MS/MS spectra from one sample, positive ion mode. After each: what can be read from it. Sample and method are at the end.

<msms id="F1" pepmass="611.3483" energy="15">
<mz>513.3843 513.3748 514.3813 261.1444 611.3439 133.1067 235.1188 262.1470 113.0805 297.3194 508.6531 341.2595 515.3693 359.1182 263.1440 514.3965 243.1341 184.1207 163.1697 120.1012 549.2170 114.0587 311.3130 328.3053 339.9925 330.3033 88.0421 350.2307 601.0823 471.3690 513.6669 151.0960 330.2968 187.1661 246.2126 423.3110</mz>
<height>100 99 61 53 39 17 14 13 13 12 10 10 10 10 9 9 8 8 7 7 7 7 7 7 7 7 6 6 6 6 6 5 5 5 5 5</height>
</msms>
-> Mass differences fit H3PO4 to 513.3748. tR 823 s.

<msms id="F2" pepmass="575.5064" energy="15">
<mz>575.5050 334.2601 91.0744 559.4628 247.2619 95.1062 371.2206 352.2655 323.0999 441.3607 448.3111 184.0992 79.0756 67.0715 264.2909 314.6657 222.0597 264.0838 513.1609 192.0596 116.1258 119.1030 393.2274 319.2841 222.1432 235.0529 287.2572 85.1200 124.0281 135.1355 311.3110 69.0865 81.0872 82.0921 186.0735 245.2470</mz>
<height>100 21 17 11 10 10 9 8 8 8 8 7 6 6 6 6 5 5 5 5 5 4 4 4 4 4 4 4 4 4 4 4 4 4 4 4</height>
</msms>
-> Unassigned. tR 823 s.

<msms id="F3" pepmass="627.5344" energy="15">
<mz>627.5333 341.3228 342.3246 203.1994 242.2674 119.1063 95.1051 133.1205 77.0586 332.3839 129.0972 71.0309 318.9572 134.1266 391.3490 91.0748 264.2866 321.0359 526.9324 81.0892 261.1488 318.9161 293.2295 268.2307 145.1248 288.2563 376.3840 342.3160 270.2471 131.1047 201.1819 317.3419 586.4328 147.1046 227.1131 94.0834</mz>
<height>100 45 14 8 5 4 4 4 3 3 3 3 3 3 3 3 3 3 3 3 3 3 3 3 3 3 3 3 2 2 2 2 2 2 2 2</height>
<label>"precursor" "C25H41+" "" "C12H27O2+" "" "C6H15O2+" "" "C7H17O2+" "C3H9O2+" "" "" "" "" "" "" "C4H11O2+" "" "" "" "" "C16H21O3+" "" "" "" "" "" "" "" "" "C7H15O2+" "C12H25O2+" "" "" "" "" ""</label>
</msms>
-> Tentative composition C41H71O4+. A better scan would help confirm this. (p = 0.72). tR 824 s.

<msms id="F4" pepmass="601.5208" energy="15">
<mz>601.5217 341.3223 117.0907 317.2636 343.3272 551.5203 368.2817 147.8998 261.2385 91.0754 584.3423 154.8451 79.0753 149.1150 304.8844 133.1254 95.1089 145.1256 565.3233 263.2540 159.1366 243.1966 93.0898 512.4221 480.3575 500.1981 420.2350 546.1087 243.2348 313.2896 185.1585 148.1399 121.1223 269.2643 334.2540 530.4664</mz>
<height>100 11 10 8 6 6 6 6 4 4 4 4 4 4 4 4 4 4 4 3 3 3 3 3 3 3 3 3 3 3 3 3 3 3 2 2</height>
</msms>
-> Unknown. tR 824 s.

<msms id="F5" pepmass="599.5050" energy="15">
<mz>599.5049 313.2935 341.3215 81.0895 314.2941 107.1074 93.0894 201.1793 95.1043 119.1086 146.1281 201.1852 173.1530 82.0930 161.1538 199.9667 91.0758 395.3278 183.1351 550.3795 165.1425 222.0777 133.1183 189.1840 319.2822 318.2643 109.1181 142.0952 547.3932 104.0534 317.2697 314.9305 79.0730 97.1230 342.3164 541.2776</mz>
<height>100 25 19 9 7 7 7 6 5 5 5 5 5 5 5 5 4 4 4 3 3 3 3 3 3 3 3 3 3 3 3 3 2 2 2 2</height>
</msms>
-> Tentative composition C37H68NaO4+. This ion alone may not settle the call. tR 824 s.

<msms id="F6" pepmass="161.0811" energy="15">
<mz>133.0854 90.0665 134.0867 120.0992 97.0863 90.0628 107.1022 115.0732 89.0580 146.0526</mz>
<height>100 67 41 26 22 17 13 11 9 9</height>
<label>"C6H13O3+ (CO lost)" "" "" "" "" "" "" "C6H11O2+ (CH2O2 lost)" "C4H9O2+ (C3H4O2 lost)" ""</label>
</msms>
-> Tentative composition C7H13O4+. (p = 0.51). tR 824 s.
Ranked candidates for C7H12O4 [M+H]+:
(2,2-dimethyl-1,3-dioxolan-4-yl)methyl formate, CC1(C)OCC(COC=O)O1, p=0.12
none of these, p=0.88

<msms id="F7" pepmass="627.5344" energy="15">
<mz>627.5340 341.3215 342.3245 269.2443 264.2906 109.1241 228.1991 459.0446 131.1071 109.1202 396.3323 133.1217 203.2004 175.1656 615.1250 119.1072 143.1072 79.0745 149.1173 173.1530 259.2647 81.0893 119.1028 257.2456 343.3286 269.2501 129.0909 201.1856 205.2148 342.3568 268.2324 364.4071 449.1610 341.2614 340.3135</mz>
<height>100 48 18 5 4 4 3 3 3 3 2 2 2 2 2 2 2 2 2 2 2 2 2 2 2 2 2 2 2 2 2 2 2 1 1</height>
<label>"precursor" "C25H41+" "" "C17H33O2+" "" "" "" "" "C7H15O2+" "" "" "C7H17O2+" "C12H27O2+" "" "" "C6H15O2+" "C8H15O2+" "" "C7H17O3+" "C10H21O2+" "C16H35O2+" "" "" "" "" "" "" "" "" "" "" "" "" "" ""</label>
</msms>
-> Tentative composition C41H71O4+. A better scan would help confirm this. (p = 0.72). tR 825 s.

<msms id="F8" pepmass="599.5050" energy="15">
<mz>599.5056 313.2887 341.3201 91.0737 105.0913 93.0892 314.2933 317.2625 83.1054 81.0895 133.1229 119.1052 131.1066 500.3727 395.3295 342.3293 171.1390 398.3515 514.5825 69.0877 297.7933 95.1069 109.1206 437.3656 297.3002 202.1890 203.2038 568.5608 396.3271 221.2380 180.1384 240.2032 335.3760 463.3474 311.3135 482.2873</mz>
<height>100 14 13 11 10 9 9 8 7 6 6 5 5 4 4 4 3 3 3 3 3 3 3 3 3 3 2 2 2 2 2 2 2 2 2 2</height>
<label>"precursor" "" "" "C4H11O2+" "C5H13O2+" "" "" "" "" "" "C7H17O2+" "C6H15O2+" "C7H15O2+" "" "C26H44NaO+" "" "C10H19O2+" "" "" "" "" "" "" "C27H49O4+" "" "" "" "" "" "" "" "" "" "" "" ""</label>
</msms>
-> Tentative composition C37H68NaO4+. This ion alone may not settle the call. (p = 0.60). tR 825 s.

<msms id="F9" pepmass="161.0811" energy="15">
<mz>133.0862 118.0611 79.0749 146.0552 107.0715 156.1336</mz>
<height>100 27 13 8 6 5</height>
<label>"C6H13O3+ (CO lost)" "" "" "" "C4H11O3+ (C3H2O lost)" ""</label>
</msms>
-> C7H13O4+; most likely C7H12O4 as [M+H]+. No structure assigned. A better scan would help confirm this. (p = 0.71). tR 825 s.

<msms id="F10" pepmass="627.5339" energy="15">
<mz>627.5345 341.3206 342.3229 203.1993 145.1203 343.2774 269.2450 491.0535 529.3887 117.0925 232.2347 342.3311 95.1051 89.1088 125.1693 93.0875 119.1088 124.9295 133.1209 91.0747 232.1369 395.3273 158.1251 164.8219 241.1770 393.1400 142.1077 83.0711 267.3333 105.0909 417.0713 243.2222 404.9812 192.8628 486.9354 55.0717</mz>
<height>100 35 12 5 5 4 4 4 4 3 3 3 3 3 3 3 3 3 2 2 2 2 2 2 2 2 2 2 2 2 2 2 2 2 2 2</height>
<label>"precursor" "C25H41+" "" "C12H27O2+" "C8H17O2+" "" "C17H33O2+" "" "" "" "" "" "" "" "" "" "" "" "C7H17O2+" "C4H11O2+" "" "C28H43O+" "" "" "C14H25O3+" "" "" "" "" "C5H13O2+" "" "" "" "" "" ""</label>
</msms>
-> Tentative composition C41H71O4+. A better scan would help confirm this. (p = 0.72). tR 826 s.

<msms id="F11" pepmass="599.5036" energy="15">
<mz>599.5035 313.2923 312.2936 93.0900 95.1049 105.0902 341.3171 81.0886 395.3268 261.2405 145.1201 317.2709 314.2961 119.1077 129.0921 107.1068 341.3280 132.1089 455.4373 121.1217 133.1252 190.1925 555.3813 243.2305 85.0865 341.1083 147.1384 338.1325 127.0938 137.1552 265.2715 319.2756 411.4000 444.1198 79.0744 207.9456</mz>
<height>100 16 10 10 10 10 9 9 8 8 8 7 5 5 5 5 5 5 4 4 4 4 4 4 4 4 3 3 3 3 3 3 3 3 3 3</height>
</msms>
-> Tentative composition C37H68NaO4+. This ion alone may not settle the call. tR 826 s.

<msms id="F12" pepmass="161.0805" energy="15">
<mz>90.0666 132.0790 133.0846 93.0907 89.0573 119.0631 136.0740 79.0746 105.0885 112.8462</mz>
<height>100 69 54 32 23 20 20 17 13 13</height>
<label>"" "" "C6H13O3+ (CO lost)" "" "" "" "" "" "" ""</label>
</msms>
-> C7H13O4+; most likely C7H12O4 as [M+H]+. No structure assigned. A better scan would help confirm this. (p = 0.71). tR 826 s.

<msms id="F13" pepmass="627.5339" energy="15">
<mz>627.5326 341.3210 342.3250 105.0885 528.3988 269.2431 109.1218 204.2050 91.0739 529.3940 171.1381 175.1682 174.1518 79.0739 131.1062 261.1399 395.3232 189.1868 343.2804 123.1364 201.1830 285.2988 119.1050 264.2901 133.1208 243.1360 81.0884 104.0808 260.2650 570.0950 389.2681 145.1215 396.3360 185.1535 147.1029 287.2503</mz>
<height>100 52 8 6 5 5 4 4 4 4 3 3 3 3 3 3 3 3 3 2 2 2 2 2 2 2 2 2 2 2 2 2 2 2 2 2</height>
<label>"precursor" "C25H41+" "" "" "" "" "" "" "C4H11O2+" "" "C10H19O2+" "C10H23O2+" "" "" "C7H15O2+" "" "" "" "C20H39O4+" "" "C12H25O2+" "" "C6H15O2+" "" "C7H17O2+" "C16H19O2+" "" "" "" "" "" "" "" "" "" ""</label>
</msms>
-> Tentative composition C41H71O4+. A better scan would help confirm this. (p = 0.72). tR 827 s.

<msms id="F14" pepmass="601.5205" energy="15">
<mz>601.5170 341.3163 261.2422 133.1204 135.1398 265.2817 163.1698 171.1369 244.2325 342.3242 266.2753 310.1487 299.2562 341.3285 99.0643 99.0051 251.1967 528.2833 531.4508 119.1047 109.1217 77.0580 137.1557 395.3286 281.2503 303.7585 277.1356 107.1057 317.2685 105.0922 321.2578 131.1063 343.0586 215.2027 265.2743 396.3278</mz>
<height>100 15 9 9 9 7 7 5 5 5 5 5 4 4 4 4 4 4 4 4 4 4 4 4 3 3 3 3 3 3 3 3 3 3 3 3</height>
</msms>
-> No confident match or formula. tR 827 s.

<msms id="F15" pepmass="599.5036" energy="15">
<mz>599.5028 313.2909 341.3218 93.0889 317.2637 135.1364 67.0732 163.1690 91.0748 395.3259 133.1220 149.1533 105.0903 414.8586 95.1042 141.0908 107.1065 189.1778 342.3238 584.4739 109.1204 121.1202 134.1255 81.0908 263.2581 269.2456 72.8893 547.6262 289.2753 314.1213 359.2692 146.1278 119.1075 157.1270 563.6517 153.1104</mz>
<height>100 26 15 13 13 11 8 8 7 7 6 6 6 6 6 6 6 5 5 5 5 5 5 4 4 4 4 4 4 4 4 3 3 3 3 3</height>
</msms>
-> Tentative composition C37H68NaO4+. This ion alone may not settle the call. tR 827 s.

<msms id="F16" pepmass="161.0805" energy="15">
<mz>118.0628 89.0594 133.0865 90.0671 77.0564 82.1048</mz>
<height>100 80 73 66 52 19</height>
<label>"" "C4H9O2+ (C3H4O2 lost)" "C6H13O3+ (CO lost)" "" "" ""</label>
</msms>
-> C7H13O4+; most likely C7H12O4 as [M+H]+. No structure assigned. (p = 0.71). tR 827 s.

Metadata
MS platform: Waters SYNAPT G2-S
